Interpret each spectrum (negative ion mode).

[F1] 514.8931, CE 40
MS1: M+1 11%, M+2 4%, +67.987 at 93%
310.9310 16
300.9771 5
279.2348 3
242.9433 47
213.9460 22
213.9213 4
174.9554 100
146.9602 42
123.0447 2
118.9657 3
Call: Reads as inorganic or metal-containing ion. Confidence 0.80. Eluted at 568 s.

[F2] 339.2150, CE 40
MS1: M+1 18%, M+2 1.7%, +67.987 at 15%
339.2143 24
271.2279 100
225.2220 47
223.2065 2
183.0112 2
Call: The ion is C17H32NaO5-. This ion alone may not settle the call. Eluted at 569 s.

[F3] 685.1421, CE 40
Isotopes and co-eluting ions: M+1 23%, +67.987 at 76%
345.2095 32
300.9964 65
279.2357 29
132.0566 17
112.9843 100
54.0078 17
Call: Reads as inorganic or metal-containing ion. This scan alone may not settle the call. Confidence 0.78. Eluted at 569 s.

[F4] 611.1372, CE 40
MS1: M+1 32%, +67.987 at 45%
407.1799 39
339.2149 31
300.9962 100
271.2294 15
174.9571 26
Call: Tentative formulas, best first: C17H33N4O16P2- (score 0.14, explains 100%). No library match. Eluted at 571 s.

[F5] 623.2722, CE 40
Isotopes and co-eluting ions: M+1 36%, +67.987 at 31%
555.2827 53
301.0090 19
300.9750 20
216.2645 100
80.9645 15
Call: Ion formula probably C26H48NaO13S-. This ion alone may not settle the call. Some main peaks are unassigned, so the spectrum may be mixed. Eluted at 572 s.

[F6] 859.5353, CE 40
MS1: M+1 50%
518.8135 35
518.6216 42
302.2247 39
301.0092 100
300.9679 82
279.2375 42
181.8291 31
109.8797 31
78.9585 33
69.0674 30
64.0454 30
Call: Ion formula probably C45H80O13P-. Some main peaks are unassigned, so the spectrum may be mixed. Eluted at 573 s.

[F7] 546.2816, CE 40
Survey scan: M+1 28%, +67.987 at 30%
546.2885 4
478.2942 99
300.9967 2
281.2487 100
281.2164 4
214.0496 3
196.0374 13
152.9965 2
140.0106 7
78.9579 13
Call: Ion formula probably C24H46NNaO9P-. This ion alone may not settle the call. Eluted at 573 s.

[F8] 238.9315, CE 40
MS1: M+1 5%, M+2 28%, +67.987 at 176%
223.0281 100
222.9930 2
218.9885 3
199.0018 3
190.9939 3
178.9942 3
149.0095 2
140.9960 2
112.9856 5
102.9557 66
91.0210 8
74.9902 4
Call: Reads as salt cluster ion (C3H3O6ClNa3-). This scan alone may not settle the call. Confidence 0.92. Eluted at 573 s.

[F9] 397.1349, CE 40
397.1356 100 precursor
376.9933 8
333.3173 14
300.9907 12
290.9873 7
235.0819 13 C9H15O7-
192.9285 16
146.9224 11
125.0233 7 C6H5O3-
119.0335 11 C4H7O4-
113.0232 15 C5H5O3-
101.0234 26 C4H5O3-
96.9592 8
90.9327 13
89.0231 35 C3H5O3-
87.0074 9 C3H3O3-
71.0126 29 C3H3O2-
59.0127 43 C2H3O2-
Call: C15H25O12-; most likely C15H26O12 as [M-H]-. No structure assigned. Likely class: Organooxygen compounds. Confidence 0.83. The spectrum may be mixed. Eluted at 573 s.

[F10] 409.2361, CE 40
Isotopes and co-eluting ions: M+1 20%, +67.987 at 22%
409.2354 22 precursor
341.3130 3
341.2057 2
300.9942 15
171.0082 5
152.9950 100 C3H6O5P-
96.9693 4
78.9579 33 O3P-
Call: Likely the lipid LPA 16:0 (C19H39O7P, [M-H]-). Confidence 0.83. Eluted at 574 s.

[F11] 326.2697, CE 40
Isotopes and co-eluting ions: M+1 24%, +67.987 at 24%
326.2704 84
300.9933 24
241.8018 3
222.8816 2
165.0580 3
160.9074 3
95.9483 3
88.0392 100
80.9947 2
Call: Tentative formulas, best first: C19H36NO3- (score 0.79, explains 47%). The first would be C19H37NO3 as [M-H]-. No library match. Eluted at 575 s.

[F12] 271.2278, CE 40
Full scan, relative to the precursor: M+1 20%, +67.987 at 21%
271.2278 100 precursor
253.2211 1
225.2219 54 C15H29O-
225.1984 2
223.2065 4
Call: The ion is C16H31O3-. This scan alone may not settle the call. Confidence 0.95. Eluted at 575 s.

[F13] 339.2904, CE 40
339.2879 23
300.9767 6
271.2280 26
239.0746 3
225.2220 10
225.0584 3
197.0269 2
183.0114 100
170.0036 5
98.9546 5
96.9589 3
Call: The ion is C21H39O3-. This scan alone may not settle the call. The spectrum may be mixed. Eluted at 575 s.

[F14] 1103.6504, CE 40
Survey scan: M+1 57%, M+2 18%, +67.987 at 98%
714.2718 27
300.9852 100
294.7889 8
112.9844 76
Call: Ion formula probably C60H95O18-. This scan alone may not settle the call. Eluted at 576 s.

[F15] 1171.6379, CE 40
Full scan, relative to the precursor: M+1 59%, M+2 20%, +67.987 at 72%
1070.2815 8
523.9167 8
370.8430 7
325.6997 8
301.0018 21
292.6814 7
244.0057 9
214.9297 100
213.0859 8
180.9736 17
115.1513 8
112.9843 96 C2H2NaO4-
Call: Ion formula probably C61H96NaO20-. This ion alone may not settle the call. Confidence 0.73. Eluted at 577 s.

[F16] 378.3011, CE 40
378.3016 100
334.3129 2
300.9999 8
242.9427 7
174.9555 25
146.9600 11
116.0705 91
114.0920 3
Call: Tentative formulas, best first: C23H40NO3- (score 0.78, explains 41%). The first would be C23H41NO3 as [M-H]-. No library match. The spectrum may be mixed. Eluted at 577 s.

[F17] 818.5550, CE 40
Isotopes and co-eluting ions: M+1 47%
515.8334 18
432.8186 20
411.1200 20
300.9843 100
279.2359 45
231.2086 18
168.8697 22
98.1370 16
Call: Ion formula probably C43H81NO11P-. Eluted at 577 s.

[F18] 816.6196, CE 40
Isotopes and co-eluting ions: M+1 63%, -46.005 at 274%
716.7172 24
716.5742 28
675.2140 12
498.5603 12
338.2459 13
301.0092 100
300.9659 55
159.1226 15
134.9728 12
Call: Ion formula probably C45H86NO11-. This ion alone may not settle the call. Eluted at 577 s.

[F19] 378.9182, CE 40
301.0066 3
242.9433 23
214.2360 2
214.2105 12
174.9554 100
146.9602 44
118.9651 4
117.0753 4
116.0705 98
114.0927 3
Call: Reads as inorganic or metal-containing ion. This scan alone may not settle the call. Confidence 0.78. The spectrum may be mixed. Eluted at 578 s.

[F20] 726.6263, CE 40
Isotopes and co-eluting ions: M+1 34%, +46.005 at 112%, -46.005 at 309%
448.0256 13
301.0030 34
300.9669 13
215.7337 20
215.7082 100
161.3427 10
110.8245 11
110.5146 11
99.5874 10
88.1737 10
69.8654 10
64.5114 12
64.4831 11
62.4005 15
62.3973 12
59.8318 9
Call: The ion is C43H84NO7-. This ion alone may not settle the call. Some main peaks are unassigned, so the spectrum may be mixed. Eluted at 578 s.

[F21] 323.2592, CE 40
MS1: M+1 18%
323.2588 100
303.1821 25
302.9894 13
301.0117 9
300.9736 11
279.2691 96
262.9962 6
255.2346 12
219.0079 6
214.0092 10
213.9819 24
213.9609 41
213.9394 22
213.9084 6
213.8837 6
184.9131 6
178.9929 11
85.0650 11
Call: Ion formula probably C20H35O3-. Eluted at 578 s.

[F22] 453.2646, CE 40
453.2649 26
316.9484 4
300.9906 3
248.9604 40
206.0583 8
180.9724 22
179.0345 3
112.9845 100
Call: C28H37O5-; most likely C28H38O5 as [M-H]-. No structure assigned. Some main peaks are unassigned, so the spectrum may be mixed. The spectrum may be mixed. Eluted at 579 s.

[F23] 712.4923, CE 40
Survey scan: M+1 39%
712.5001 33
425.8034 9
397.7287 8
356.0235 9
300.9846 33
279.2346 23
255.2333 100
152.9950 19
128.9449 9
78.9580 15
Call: Ion formula probably C39H71NO8P-. Eluted at 579 s.

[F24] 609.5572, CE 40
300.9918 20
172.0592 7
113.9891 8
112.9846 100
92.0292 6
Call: Reads as inorganic or metal-containing ion. This scan alone may not settle the call. Confidence 0.78. The spectrum may be mixed. Eluted at 581 s.

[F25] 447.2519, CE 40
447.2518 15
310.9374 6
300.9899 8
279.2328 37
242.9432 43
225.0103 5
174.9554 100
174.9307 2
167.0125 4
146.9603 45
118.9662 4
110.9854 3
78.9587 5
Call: C22H40O7P-; most likely C22H41O7P as [M-H]-. No structure assigned. Some main peaks are unassigned, so the spectrum may be mixed. The spectrum may be mixed. Eluted at 581 s.

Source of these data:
Source: Triticum aestivum
Instrument: Thermo Q Exactive HF-X Orbitrap
Method: negative polarity, C18
Extract: 80% methanol
Strain: Zhengmai 7698
Material: grain
Run details: chromatography: Reversed phase; Thermo Hypersil GOLD C18 (100 x 2.1mm, 1.9um); cultivar: ZM7698
Data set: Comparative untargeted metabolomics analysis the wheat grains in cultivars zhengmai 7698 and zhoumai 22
